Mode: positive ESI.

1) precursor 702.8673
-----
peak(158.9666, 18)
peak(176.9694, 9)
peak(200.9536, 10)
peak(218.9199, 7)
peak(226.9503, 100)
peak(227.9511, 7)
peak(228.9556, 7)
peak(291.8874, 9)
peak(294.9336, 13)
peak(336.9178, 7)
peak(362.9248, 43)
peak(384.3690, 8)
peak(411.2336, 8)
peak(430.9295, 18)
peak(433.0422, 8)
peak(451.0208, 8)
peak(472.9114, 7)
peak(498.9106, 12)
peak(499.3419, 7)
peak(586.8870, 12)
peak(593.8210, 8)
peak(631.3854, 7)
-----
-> Probably not a sample metabolite as such: salt cluster ion, C10H6O16F6Na9+. A better scan would help confirm this. Eluted at 9.3 min.

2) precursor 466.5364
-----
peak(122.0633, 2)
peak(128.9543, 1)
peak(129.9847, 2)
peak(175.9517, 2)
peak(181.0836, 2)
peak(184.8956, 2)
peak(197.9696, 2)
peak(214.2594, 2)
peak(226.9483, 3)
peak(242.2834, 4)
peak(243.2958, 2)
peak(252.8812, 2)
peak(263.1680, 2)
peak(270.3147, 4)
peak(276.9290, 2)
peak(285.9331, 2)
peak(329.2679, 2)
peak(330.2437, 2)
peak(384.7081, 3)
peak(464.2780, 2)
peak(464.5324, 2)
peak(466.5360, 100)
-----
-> Best ion formula, uncertain: C32H68N+. A better scan would help confirm this. Eluted at 9.6 min.

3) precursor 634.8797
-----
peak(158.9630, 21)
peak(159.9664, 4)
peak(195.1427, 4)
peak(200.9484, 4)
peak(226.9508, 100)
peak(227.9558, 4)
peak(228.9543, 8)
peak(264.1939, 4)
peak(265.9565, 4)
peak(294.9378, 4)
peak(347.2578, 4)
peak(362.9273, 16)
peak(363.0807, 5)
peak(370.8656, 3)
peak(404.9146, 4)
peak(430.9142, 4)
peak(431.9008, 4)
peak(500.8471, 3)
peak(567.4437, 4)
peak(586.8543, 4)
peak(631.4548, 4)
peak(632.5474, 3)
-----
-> Reads as inorganic or metal-containing ion. Eluted at 9.7 min.

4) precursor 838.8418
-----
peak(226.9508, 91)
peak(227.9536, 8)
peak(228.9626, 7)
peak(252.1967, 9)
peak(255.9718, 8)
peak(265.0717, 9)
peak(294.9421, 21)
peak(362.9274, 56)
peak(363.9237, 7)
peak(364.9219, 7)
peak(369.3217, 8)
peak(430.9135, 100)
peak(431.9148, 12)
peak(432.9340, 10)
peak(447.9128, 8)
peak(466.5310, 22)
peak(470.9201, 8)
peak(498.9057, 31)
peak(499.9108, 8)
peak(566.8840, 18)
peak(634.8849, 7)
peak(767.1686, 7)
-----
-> Probably not a sample metabolite as such: salt cluster ion, C12H8O20F6Na11+. A better scan would help confirm this. Eluted at 9.8 min.

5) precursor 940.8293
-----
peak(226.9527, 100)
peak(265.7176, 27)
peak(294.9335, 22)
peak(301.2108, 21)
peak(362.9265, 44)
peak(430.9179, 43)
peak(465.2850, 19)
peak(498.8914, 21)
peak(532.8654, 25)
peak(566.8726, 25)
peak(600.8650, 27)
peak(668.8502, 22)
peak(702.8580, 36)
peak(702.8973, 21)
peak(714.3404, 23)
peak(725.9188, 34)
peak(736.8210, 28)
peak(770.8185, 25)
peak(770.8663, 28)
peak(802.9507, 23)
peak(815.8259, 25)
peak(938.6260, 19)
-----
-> Best ion formula, uncertain: C60H110NO6+. Some main peaks are unassigned, so the spectrum may be mixed. Eluted at 9.9 min.

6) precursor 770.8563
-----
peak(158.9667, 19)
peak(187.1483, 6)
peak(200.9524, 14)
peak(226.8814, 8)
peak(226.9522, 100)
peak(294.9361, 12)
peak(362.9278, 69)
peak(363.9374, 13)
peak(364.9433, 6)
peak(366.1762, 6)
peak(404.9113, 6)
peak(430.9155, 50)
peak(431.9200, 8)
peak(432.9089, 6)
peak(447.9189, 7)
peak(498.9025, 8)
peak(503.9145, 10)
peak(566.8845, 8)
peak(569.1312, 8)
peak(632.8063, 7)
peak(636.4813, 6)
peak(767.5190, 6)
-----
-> Probably not a sample metabolite as such: salt cluster ion, C11H7O18F6Na10+. A better scan would help confirm this. Eluted at 9.9 min.

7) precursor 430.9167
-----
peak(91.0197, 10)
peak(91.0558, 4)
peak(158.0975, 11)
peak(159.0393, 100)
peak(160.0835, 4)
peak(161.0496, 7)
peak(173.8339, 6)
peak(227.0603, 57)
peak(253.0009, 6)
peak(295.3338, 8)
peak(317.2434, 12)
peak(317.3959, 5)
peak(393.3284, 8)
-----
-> Reads as inorganic or metal-containing ion. A better scan would help confirm this. Eluted at 9.9 min.

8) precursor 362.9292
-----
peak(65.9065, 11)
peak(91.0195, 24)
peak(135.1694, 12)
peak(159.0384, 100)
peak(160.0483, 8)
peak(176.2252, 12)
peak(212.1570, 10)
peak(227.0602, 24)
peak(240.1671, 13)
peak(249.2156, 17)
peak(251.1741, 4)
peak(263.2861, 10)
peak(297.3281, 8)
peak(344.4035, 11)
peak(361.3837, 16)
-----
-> Reads as inorganic or metal-containing ion. A better scan would help confirm this. Eluted at 9.9 min.

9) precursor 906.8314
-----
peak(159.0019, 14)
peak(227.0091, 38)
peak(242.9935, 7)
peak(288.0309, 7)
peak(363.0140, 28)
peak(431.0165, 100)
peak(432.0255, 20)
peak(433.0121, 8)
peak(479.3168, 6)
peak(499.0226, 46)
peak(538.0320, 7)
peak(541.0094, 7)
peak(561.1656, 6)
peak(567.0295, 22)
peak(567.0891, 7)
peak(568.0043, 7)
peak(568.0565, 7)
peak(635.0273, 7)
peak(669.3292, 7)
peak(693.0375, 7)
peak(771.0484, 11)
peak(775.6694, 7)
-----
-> Probably not a sample metabolite as such: salt cluster ion, C13H13O26Na14+. A better scan would help confirm this. Eluted at 10.0 min.

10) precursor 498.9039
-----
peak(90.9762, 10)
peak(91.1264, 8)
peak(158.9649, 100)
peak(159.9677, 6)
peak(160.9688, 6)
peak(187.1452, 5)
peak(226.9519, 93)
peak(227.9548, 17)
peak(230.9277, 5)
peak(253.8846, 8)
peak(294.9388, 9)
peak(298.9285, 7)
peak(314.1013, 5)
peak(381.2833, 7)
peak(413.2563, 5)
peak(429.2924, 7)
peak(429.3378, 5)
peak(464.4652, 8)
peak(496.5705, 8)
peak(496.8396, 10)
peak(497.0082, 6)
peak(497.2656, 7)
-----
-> Reads as inorganic or metal-containing ion. Eluted at 10.3 min.

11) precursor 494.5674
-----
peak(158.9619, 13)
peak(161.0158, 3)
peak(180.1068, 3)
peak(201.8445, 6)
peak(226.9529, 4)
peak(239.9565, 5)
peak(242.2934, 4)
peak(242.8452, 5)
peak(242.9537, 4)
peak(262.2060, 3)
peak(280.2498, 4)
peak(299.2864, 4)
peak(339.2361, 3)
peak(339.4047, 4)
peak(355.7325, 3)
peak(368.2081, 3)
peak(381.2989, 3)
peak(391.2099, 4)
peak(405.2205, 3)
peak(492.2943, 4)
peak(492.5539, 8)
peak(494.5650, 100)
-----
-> Best ion formula, uncertain: C34H72N+. A better scan would help confirm this. Eluted at 10.3 min.

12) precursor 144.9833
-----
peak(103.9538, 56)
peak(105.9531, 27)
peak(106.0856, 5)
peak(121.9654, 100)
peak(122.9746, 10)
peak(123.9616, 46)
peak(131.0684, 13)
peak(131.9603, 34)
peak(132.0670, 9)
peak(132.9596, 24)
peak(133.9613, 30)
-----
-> Reads as inorganic or metal-containing ion. Eluted at 10.3 min.

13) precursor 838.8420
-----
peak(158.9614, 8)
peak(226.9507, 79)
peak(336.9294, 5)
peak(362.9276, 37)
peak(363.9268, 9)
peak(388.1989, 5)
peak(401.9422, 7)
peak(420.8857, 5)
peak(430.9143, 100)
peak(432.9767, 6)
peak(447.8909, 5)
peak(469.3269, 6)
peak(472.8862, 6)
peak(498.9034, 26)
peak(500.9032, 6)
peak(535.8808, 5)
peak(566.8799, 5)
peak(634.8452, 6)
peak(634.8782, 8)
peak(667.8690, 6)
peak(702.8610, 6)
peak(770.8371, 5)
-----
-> Probably not a sample metabolite as such: salt cluster ion, C12H12O24Na13+. Eluted at 10.4 min.

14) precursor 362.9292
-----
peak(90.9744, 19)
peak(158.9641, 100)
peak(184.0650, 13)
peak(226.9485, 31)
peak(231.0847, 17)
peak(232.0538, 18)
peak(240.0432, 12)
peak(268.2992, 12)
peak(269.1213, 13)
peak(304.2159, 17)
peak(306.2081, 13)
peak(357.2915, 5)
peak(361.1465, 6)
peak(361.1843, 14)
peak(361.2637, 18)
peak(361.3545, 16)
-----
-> Reads as inorganic or metal-containing ion. A better scan would help confirm this. Eluted at 10.4 min.

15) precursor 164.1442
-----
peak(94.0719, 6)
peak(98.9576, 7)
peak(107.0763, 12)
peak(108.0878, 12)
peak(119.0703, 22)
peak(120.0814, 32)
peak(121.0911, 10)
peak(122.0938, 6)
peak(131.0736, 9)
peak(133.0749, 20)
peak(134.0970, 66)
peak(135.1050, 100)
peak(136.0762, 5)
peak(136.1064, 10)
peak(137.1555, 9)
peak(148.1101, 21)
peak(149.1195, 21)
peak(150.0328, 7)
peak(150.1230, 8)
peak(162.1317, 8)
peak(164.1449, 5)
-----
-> Ion C11H18N+, likely [M+H]+ of C11H17N; structure open. A better scan would help confirm this. Eluted at 10.5 min.
Peaks: 120.0814: C8H10N+ loss of C3H8; 134.0970: C9H12N+ loss of C2H6; 148.1101: C10H14N+ loss of CH4

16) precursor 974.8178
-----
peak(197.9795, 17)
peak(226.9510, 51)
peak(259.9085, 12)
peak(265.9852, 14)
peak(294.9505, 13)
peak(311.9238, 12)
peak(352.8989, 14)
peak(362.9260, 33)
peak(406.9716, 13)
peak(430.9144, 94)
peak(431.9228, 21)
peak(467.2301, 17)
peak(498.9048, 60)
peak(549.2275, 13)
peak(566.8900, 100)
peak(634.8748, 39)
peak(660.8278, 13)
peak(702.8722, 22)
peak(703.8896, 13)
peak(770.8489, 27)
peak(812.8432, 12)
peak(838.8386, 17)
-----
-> Best ion formula, uncertain: C63H108NO6+. Some main peaks are unassigned, so the spectrum may be mixed. Eluted at 10.5 min.

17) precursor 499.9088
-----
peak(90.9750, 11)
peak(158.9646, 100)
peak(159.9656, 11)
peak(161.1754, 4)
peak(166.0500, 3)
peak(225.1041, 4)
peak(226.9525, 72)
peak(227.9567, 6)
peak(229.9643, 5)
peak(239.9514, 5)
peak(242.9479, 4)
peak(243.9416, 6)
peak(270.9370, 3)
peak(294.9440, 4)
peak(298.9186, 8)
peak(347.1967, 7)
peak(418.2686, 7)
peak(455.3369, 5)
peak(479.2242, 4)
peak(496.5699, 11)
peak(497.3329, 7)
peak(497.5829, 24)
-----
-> Reads as inorganic or metal-containing ion. Eluted at 10.5 min.

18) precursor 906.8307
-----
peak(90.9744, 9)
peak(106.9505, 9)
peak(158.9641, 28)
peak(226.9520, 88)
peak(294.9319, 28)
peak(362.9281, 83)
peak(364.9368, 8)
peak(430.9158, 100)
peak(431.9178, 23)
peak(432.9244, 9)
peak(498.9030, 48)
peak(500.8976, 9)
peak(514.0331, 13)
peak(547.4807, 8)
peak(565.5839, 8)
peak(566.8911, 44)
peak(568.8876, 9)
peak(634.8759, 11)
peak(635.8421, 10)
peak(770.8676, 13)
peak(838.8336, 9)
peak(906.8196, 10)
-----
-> Probably not a sample metabolite as such: salt cluster ion, C13H13O26Na14+. A better scan would help confirm this. Eluted at 10.5 min.

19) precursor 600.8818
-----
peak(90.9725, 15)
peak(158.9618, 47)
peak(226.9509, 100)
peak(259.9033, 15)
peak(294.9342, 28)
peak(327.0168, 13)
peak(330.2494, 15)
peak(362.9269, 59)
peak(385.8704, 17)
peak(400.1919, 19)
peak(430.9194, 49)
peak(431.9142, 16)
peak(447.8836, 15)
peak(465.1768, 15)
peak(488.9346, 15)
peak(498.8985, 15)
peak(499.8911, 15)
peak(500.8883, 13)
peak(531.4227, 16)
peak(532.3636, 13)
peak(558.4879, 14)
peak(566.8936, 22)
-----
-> Reads as inorganic or metal-containing ion. A better scan would help confirm this. Eluted at 10.7 min.

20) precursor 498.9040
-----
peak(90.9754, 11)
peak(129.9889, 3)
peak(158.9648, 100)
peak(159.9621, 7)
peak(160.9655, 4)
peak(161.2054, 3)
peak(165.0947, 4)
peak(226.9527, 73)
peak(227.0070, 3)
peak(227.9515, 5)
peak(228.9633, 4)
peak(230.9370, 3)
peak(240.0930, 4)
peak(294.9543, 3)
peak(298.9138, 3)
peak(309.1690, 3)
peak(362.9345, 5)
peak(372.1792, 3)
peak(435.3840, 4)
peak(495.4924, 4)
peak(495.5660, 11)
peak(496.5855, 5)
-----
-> Reads as inorganic or metal-containing ion. Eluted at 10.9 min.

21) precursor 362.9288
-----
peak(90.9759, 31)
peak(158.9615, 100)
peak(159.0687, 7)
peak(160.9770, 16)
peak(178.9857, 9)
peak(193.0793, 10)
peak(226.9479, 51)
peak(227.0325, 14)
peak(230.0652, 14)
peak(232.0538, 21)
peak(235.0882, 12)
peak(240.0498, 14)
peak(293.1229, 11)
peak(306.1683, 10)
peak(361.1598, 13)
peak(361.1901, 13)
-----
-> Reads as inorganic or metal-containing ion. A better scan would help confirm this. Eluted at 10.9 min.

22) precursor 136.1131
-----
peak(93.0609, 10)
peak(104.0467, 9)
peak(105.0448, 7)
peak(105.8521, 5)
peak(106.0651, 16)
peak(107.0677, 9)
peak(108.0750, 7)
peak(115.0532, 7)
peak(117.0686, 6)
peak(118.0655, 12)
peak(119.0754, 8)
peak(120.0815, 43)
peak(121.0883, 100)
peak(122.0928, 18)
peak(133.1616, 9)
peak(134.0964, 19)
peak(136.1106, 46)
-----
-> The ion is C9H14N+. A better scan would help confirm this. Eluted at 11.0 min.
Peaks: 106.0651: C7H8N+ loss of C2H6; 120.0815: C8H10N+ loss of CH4; 136.1106: C9H14N+ (precursor)

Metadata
Source given for the study: Scleractinia
Mass spectrometer: maXis
Preparation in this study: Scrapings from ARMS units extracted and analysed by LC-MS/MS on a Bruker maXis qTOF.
Study design: Scrapings from autonomous reef monitoring structures (ARMS) deployed around Papua New Guinea along a known pH gradient were profiled by LC-MS. The study aims to relate the metabolomes of the reef communities to the pH gradient.
Method: maXis qTOF LC-MS
Setting: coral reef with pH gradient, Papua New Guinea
Material: ARMS unit scrapings
Study: Papua New Guinea pH gradient ARMS
Accession: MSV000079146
